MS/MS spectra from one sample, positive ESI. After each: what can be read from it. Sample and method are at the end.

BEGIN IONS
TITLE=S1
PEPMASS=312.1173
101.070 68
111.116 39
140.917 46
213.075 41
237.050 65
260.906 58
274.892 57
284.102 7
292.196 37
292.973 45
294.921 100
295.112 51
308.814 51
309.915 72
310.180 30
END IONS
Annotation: No confident match or formula. Observed at 4.0 min.

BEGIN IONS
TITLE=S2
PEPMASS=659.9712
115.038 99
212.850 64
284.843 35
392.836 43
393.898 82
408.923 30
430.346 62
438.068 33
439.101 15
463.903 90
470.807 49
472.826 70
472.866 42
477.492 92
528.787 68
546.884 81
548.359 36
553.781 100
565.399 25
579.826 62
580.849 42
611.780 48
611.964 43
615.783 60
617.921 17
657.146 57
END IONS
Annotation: Losses from the precursor: C3H6 to 617.921, CH4S to 611.964. Observed at 3.2 min.

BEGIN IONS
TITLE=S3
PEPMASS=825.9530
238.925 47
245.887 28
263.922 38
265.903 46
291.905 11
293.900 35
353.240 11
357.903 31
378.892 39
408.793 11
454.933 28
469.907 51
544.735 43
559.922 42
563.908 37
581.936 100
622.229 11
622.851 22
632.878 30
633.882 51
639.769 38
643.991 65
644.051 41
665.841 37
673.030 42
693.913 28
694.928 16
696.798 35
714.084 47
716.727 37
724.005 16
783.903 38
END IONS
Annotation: Losses from the precursor: C3H6 to 783.903, C5H8O4 to 693.913. Observed at 1.8 min.

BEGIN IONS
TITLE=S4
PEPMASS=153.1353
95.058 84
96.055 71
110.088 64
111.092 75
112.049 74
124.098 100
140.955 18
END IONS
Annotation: Not annotated. Observed at 9.9 min.

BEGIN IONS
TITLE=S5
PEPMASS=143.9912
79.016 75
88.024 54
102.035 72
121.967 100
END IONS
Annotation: Ion formula probably C3H7NNaS2+. Some main peaks are unassigned, so the spectrum may be mixed. Observed at 6.7 min.

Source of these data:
Mass spectrometer: maXis
Run type: pooled QC
Method: C18 reverse phase, ESI positive, maXis
Project: Shiseido skin samples
MassIVE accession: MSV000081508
